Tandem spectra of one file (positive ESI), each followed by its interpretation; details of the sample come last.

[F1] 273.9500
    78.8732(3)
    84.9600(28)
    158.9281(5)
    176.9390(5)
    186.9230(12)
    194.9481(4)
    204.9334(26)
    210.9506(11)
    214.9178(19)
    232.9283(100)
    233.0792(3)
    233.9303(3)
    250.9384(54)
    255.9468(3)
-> Reads as inorganic or metal-containing ion. (p = 0.80). Elutes at 87 s.

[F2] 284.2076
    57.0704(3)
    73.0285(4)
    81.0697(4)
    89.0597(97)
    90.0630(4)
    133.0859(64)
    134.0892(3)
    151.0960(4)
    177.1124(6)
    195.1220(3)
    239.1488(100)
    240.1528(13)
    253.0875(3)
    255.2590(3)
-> Tentatively 3,6,9,12,15-Pentaoxaheptadecan-1-ol, CCOCCOCCOCCOCCOCCO (C12H26O6, [M+NH4]+). Class: Organooxygen compounds. (p = 0.55). Elutes at 70 s.
Structure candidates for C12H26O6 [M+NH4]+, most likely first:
- 3,6,9,12,15-Pentaoxaheptadecan-1-ol, CCOCCOCCOCCOCCOCCO 55%
- not listed 45%
Peak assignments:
- 89.0597 C4H9O2+
- 133.0859 C6H13O3+
- 151.0960 C6H15O4+
- 239.1488 C10H23O6+ loss of C2H7N

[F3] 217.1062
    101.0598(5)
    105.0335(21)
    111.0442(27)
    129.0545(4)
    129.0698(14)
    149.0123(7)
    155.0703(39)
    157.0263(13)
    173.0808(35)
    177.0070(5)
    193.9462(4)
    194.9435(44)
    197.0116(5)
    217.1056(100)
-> Ion formula probably C10H17O5+. A better scan would help confirm this. (p = 0.67). Elutes at 88 s.
Peak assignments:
- 101.0598 C5H9O2+
- 105.0335 C7H5O+
- 111.0442 C6H7O2+
- 129.0545 C6H9O3+ loss of C4H8O2
- 155.0703 C8H11O3+ loss of C2H6O2
- 173.0808 C8H13O4+ loss of C2H4O
- 217.1056 precursor

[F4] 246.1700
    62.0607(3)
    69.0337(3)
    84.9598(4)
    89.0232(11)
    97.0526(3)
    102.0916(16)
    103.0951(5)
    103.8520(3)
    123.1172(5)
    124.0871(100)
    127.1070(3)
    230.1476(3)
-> The ion is C12H24NO4+. A better scan would help confirm this. Elutes at 90 s.

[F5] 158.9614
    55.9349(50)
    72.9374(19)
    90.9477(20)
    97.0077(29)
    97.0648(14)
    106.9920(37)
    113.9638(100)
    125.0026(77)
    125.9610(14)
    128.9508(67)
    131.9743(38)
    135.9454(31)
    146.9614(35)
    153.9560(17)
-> Reads as inorganic or metal-containing ion. (p = 0.80). Elutes at 77 s.

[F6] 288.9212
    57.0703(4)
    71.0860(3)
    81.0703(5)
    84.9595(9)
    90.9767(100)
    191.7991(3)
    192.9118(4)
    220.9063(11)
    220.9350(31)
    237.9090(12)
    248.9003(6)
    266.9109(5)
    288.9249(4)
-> Reads as inorganic or metal-containing ion. (p = 0.80). Elutes at 70 s.

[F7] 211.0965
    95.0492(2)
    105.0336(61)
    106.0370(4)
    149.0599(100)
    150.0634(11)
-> Tentatively 2-(2-Hydroxyethoxy)ethyl benzoate, O=C(OCCOCCO)c1ccccc1 or a related isomer (C11H14O4, [M+H]+). Class: Benzene and substituted derivatives. (p = 0.52). Elutes at 86 s.
Structure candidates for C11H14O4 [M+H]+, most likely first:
- 2-(2-Hydroxyethoxy)ethyl benzoate, O=C(OCCOCCO)c1ccccc1 44%
- not listed 56%
Peak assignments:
- 105.0336 C7H5O+
- 149.0599 C9H9O2+ loss of C2H6O2

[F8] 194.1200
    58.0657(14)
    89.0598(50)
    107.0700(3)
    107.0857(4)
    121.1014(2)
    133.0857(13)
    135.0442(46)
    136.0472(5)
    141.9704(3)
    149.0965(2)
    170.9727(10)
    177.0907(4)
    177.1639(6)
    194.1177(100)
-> C11H16NO2+; most likely C11H15NO2 as [M+H]+. No structure assigned. (p = 0.88). Elutes at 86 s.
Peak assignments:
- 58.0657 C3H8N+
- 107.0857 C8H11+ loss of C3H5NO2
- 135.0442 C8H7O2+ loss of C3H9N
- 149.0965 C10H13O+ loss of CH3NO
- 177.0907 C11H13O2+ loss of NH3
- 194.1177 precursor

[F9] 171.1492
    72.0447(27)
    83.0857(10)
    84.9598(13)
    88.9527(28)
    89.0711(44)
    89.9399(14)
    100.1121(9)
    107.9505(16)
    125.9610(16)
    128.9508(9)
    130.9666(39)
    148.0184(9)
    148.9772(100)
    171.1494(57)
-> Ion formula probably C9H19N2O+. Much of the strong signal is not assigned to this ion. Elutes at 90 s.

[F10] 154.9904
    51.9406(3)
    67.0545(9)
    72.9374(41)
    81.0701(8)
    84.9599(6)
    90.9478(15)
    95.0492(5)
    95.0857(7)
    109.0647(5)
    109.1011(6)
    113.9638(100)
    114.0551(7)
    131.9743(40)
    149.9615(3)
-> Reads as inorganic or metal-containing ion. (p = 0.80). Elutes at 83 s.

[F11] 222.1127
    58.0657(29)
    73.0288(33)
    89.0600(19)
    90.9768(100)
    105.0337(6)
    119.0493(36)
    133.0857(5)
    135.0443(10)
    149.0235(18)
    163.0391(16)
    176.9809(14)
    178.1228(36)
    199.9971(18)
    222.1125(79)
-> Ion formula probably C12H16NO3+. (p = 0.61). Elutes at 82 s.
Peak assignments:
- 58.0657 C3H8N+
- 73.0288 C3H5O2+
- 105.0337 C7H5O+
- 119.0493 C8H7O+
- 135.0443 C8H7O2+ loss of C4H9NO
- 149.0235 C8H5O3+ loss of C4H11N
- 163.0391 C9H7O3+ loss of C3H9N
- 178.1228 C11H16NO+ loss of CO2
- 222.1125 precursor

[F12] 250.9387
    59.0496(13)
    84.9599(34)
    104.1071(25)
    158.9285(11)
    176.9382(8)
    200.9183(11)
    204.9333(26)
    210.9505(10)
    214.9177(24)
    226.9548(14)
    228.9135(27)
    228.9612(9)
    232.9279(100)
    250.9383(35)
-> Reads as inorganic or metal-containing ion. (p = 0.80). Elutes at 73 s.

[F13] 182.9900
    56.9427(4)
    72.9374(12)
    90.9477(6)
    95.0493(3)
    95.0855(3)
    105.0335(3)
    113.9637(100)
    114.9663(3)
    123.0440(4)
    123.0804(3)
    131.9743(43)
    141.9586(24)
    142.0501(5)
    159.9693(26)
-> Reads as inorganic or metal-containing ion. (p = 0.80). Elutes at 76 s.

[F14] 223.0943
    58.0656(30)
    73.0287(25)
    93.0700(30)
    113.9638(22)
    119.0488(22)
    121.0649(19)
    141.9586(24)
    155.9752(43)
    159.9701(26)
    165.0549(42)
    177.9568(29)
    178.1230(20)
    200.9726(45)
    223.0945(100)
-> Ion formula probably C10H16NaO4+. A better scan would help confirm this. Much of the strong signal is not assigned to this ion. Elutes at 91 s.

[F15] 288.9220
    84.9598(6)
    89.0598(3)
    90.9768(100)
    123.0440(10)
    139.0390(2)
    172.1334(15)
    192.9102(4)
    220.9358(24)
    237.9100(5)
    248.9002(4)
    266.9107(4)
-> Reads as inorganic or metal-containing ion. (p = 0.80). Elutes at 91 s.

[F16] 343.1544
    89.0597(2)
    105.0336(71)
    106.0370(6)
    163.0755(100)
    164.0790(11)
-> Tentatively Di(propylene glycol) dibenzoate, CC(COCC(C)OC(=O)c1ccccc1)OC(=O)c1ccccc1 (C20H22O5, [M+H]+). Class: Benzene and substituted derivatives. (p = 0.61). Elutes at 81 s.
Structure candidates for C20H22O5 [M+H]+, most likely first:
- Di(propylene glycol) dibenzoate, CC(COCC(C)OC(=O)c1ccccc1)OC(=O)c1ccccc1 61%
- 2-(2-benzoyloxypropoxy)propyl benzoate, CC(COC(=O)c1ccccc1)OCC(C)OC(=O)c1ccccc1 11%
- 3-(3-benzoyloxypropoxy)propyl benzoate, O=C(OCCCOCCCOC(=O)c1ccccc1)c1ccccc1 10%
- 2-(1-benzoyloxypropan-2-yloxy)propyl benzoate, CC(COC(=O)c1ccccc1)OC(C)COC(=O)c1ccccc1 9%
- not listed 9%
Peak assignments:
- 105.0336 C7H5O+
- 163.0755 C10H11O2+

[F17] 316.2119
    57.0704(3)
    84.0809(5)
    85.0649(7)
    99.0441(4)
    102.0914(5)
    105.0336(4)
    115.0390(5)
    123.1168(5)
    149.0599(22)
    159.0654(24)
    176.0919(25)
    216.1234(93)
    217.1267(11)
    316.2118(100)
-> Tentatively COC(=O)CCC(=O)OCCN1C(C)(C)CC(O)CC1(C)C (C16H29NO5, [M+H]+). (p = 0.64). Elutes at 89 s.
Structure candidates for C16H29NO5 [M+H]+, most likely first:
- COC(=O)CCC(=O)OCCN1C(C)(C)CC(O)CC1(C)C 64%
- C=C(CC(=O)OC)OOCCN1C(C)(C)CC(O)CC1(C)C 6%
- COC(=O)CCC(=O)OCCN1C(C)(C)CCC(O)C1(C)C 3%
- not listed 27%
Peak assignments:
- 84.0809 C5H10N+
- 85.0649 C5H9O+
- 99.0441 C5H7O2+
- 102.0914 C5H12NO+
- 115.0390 C5H7O3+
- 123.1168 C9H15+
- 149.0599 C9H9O2+
- 159.0654 C7H11O4+
- 176.0919 C7H14NO4+
- 216.1234 C10H18NO4+
- 316.2118 precursor

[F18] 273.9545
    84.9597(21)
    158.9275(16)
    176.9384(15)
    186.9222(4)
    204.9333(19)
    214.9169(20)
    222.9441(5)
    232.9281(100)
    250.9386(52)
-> Reads as inorganic or metal-containing ion. (p = 0.80). Elutes at 75 s.

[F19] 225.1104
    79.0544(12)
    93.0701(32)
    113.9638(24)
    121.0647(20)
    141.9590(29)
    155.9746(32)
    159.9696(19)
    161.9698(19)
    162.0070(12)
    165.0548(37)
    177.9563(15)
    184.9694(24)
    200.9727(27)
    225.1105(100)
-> Ion formula probably C10H18NaO4+. A better scan would help confirm this. Elutes at 87 s.

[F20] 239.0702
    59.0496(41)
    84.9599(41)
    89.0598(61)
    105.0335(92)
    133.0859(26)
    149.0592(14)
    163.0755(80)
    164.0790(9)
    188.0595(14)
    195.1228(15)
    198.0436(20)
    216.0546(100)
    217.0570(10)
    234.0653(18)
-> Ion formula probably C15H11O3+. This spectrum alone may not be enough to confirm it. Elutes at 68 s.

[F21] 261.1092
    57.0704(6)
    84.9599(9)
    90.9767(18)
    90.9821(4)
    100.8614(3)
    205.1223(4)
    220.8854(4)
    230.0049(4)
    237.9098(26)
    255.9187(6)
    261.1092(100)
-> The ion is C13H18NaO4+. This ion alone may not settle the call. Elutes at 80 s.

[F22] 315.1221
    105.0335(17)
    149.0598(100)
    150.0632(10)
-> Likely Diethylene glycol dibenzoate, O=C(OCCOCCOC(=O)c1ccccc1)c1ccccc1 (C18H18O5, [M+H]+). (p = 0.84). Elutes at 74 s.
Structure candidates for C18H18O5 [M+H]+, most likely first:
- Diethylene glycol dibenzoate, O=C(OCCOCCOC(=O)c1ccccc1)c1ccccc1 84%
- not listed 16%
Peak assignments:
- 105.0335 C7H5O+ benzoyl
- 149.0598 C9H9O2+ (piece *CCOC(=O)c1ccccc1)

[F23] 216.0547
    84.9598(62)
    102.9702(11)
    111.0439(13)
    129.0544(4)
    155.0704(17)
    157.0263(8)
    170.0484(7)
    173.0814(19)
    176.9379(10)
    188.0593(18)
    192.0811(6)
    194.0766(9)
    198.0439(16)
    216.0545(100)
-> Likely calcium adduct ion: CaC8H13N2ONa+. (p = 0.56). Elutes at 69 s.

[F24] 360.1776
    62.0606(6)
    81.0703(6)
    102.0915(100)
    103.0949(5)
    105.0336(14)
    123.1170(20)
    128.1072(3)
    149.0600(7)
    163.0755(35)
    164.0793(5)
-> Ion formula probably C20H26NO5+. (p = 0.62). Elutes at 87 s.
Peak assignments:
- 81.0703 C6H9+
- 105.0336 C7H5O+
- 123.1170 C9H15+
- 149.0600 C9H9O2+
- 163.0755 C10H11O2+

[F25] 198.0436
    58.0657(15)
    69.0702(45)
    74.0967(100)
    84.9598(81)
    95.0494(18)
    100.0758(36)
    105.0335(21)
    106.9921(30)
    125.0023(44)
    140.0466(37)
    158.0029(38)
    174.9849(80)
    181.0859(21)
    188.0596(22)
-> Fragments with one fitting formula: 74.0967 C4H12N+, 69.0702 C5H9+, 58.0657 C3H8N+. Formula: undetermined. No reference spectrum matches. Elutes at 68 s.

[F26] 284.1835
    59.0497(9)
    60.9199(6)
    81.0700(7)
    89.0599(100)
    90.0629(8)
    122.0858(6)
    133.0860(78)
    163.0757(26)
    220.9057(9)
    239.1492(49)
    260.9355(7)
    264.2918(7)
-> Fragments with one fitting formula: 89.0599 C4H9O2+, 81.0700 C6H9+, 59.0497 C3H7O+. Possible markers: 89.0599 (polyethylene glycol unit). Formula: undetermined. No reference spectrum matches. Elutes at 81 s.

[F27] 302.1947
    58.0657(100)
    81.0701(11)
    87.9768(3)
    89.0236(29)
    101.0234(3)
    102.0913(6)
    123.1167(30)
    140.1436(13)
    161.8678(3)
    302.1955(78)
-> Ion formula probably C15H28NO5+. Class: Fatty Acyls. A better scan would help confirm this. (p = 0.85). Elutes at 85 s.
Peak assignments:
- 58.0657 C3H8N+
- 81.0701 C6H9+
- 89.0236 C3H5O3+
- 102.0913 C5H12NO+
- 123.1167 C9H15+
- 140.1436 C9H18N+
- 302.1955 precursor

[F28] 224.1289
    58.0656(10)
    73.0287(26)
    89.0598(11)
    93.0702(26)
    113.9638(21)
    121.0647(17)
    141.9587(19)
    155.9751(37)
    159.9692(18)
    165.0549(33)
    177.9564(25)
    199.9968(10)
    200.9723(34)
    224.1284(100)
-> The ion is C12H18NO3+. A better scan would help confirm this. Elutes at 82 s.

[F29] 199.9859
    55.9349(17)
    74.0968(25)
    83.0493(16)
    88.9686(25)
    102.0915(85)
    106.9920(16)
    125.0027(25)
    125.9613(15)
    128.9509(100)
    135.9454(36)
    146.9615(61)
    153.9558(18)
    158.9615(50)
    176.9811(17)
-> Reads as inorganic or metal-containing ion. (p = 0.80). Elutes at 89 s.

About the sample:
Mass spectrometer: Q Exactive
Method: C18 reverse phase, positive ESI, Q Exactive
Run type: blank
Accession: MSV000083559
